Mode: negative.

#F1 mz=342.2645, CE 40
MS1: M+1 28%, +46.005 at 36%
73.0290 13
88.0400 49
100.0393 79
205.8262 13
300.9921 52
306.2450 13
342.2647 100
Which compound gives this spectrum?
No formula scored well. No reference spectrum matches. tR 499 s.

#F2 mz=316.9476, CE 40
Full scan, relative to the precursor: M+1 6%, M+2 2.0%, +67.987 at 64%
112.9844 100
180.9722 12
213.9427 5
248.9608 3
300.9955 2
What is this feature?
Probably not a sample metabolite as such: salt cluster ion, C5HO6F6Na2-. tR 492 s.

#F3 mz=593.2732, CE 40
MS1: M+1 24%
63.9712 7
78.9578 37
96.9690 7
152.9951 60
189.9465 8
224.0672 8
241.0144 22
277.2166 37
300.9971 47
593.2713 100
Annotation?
Probably LPI 18:3, C27H47O12P, as [M-H]-. tR 498 s.

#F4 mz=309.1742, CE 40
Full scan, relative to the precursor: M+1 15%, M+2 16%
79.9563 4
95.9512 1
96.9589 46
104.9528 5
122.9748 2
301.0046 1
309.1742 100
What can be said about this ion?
Candidate ion formulas, none certain: C14H29O5S-, score 0.87. Under C14H29O5S-: main product ions: 122.9748 C2H3O4S-, 96.9589 HO4S-. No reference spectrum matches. tR 499 s.

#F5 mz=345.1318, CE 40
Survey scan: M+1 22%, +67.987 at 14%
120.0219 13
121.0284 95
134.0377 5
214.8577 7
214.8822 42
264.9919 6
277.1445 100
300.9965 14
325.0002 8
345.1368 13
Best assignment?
Ion formula probably C17H22NaO6-. This ion alone may not settle the call. tR 495 s.

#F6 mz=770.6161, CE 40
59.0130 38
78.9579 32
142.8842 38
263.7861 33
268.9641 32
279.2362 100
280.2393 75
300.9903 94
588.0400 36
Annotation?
Ion formula probably C44H84NO9-. A better scan would help confirm this. Some main peaks are unassigned, so the spectrum may be mixed. The spectrum may be mixed. tR 492 s.

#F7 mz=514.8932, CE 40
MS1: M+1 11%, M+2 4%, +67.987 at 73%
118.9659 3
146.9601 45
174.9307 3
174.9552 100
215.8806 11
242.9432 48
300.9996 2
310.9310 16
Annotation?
Reads as inorganic or metal-containing ion. A better scan would help confirm this. tR 494 s.

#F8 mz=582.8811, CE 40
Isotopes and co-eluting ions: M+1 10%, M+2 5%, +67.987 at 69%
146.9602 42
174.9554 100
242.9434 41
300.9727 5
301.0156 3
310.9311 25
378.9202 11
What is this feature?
Reads as inorganic or metal-containing ion. tR 497 s.

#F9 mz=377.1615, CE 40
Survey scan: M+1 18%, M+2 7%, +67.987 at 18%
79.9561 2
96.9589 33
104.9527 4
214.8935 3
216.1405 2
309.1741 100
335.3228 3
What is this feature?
Ion formula C15H30NaO7S-; adduct and structure open. This ion alone may not settle the call. tR 501 s.

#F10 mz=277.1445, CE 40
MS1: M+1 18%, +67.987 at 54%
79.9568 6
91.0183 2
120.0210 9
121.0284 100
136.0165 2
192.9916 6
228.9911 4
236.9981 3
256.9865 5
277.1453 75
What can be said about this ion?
Candidate ion formulas, none certain: C16H21O4-, score 0.93. If right, neutral C16H22O4, [M-H]-. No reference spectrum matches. tR 495 s.

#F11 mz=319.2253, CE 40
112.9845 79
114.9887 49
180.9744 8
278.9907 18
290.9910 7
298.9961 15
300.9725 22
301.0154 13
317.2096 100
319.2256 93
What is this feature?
Ion formula probably C20H31O3-. The spectrum may be mixed. tR 498 s.

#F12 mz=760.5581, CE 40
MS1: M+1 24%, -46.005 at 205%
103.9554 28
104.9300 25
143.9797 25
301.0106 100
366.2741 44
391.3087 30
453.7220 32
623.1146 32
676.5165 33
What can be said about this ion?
Ion formula probably C41H78NO11-. A better scan would help confirm this. Some main peaks are unassigned, so the spectrum may be mixed. tR 501 s.

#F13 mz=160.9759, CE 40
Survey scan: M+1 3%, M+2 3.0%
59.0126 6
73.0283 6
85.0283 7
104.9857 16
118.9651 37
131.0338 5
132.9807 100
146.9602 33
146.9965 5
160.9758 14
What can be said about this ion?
Mass differences fit CO to 132.9807, C2H2O to 118.9651. No formula scored well. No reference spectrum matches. tR 496 s.

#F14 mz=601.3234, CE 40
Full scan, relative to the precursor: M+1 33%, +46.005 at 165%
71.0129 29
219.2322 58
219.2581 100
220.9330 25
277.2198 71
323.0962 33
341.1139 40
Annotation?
Ion formula probably C30H49O12-. Some main peaks are unassigned, so the spectrum may be mixed. tR 497 s.

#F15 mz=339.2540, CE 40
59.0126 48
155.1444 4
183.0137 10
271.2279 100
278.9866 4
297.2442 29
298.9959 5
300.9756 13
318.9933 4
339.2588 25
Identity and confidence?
Ion formula probably C20H35O4-. The spectrum may be mixed. tR 497 s.

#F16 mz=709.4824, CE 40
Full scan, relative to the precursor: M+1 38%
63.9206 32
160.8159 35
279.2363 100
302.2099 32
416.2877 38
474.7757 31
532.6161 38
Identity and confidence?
Ion formula probably C40H70O8P-. This ion alone may not settle the call. Some main peaks are unassigned, so the spectrum may be mixed. tR 497 s.

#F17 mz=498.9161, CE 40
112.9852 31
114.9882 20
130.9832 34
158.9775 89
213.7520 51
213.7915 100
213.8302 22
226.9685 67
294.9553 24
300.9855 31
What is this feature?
Reads as inorganic or metal-containing ion. The spectrum may be mixed. tR 493 s.

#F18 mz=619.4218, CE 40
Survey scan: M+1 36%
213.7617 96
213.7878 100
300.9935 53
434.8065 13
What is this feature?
Ion formula probably C36H59O8-. Some main peaks are unassigned, so the spectrum may be mixed. tR 498 s.

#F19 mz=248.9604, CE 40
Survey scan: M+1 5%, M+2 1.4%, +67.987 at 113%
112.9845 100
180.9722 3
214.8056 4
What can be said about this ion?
Probably not a sample metabolite as such: salt cluster ion, C4O4F6Na-. tR 497 s.

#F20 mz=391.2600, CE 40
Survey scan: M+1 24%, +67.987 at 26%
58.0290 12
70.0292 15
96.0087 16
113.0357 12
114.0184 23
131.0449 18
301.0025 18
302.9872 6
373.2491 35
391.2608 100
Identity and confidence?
No formula scored well. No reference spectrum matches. tR 493 s.

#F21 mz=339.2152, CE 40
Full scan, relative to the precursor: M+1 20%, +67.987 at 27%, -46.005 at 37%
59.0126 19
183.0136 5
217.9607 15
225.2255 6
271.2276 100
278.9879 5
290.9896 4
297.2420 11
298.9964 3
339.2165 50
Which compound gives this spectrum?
Ion formula C17H32NaO5-; adduct and structure open. This ion alone may not settle the call. tR 496 s.

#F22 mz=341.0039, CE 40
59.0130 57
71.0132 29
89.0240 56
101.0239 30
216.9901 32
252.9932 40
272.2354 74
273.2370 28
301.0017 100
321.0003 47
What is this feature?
No formula scored well. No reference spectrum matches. The spectrum may be mixed. tR 494 s.

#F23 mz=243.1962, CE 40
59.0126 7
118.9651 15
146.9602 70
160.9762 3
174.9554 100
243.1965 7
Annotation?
Reads as inorganic or metal-containing ion. The spectrum may be mixed. tR 492 s.

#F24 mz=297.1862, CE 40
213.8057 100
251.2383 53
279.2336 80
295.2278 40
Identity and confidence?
Ion formula probably C20H25O2-. The spectrum may be mixed. tR 499 s.

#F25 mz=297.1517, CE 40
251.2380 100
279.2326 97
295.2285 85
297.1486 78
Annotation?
Ion formula probably C14H26NaO3S-. This ion alone may not settle the call. The spectrum may be mixed. tR 500 s.

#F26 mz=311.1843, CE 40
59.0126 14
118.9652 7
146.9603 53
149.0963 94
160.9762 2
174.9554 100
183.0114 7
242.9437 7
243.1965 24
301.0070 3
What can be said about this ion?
Ion formula probably C15H28NaO5-. This ion alone may not settle the call. The spectrum may be mixed. tR 494 s.

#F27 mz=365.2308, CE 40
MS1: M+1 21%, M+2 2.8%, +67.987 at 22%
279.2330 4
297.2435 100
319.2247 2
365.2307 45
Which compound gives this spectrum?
Ion formula C19H34NaO5-; adduct and structure open. This ion alone may not settle the call. tR 498 s.

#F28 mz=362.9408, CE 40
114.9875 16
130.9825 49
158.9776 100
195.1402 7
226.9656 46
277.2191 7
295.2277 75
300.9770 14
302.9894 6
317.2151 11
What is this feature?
Reads as inorganic or metal-containing ion. The spectrum may be mixed. tR 498 s.

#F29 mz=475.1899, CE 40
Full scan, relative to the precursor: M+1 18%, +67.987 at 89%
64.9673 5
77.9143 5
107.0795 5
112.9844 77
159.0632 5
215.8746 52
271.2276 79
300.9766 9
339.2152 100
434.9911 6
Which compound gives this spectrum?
Candidate ion formulas, none certain: C25H32FN2O2S2-, score 0.29. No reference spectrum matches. tR 492 s.

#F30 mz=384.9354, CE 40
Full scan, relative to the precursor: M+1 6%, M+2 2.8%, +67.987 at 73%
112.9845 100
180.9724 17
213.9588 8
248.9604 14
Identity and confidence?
Probably not a sample metabolite as such: salt cluster ion, C6O6F9Na2-. tR 497 s.

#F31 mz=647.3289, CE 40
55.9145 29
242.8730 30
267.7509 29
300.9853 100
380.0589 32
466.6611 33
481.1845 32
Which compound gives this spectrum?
Ion formula probably C31H51O14-. This ion alone may not settle the call. Some main peaks are unassigned, so the spectrum may be mixed. The spectrum may be mixed. tR 495 s.

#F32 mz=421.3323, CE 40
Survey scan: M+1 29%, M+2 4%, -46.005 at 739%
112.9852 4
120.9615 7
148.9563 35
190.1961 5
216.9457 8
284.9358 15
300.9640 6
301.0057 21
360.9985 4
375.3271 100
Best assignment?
Ion formula C26H45O4-; adduct and structure open. tR 500 s.

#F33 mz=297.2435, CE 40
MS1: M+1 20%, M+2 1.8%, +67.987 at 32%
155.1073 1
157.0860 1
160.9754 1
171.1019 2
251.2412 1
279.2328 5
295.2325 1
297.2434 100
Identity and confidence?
No formula scored well. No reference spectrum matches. tR 497 s.

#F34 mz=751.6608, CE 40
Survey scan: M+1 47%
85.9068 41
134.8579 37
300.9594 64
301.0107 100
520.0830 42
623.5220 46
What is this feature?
Ion formula probably C50H87O4-. This ion alone may not settle the call. Some main peaks are unassigned, so the spectrum may be mixed. tR 495 s.

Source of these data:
Sample origin: Triticum aestivum
Instrument: Thermo Q Exactive HF-X Orbitrap
Sample metadata: method: negative polarity, C18; extract: 80% methanol; material: grain; strain: Zhengmai 7698; cultivar: ZM7698; chromatography: Reversed phase; Thermo Hypersil GOLD C18 (100 x 2.1mm, 1.9um)
Dataset: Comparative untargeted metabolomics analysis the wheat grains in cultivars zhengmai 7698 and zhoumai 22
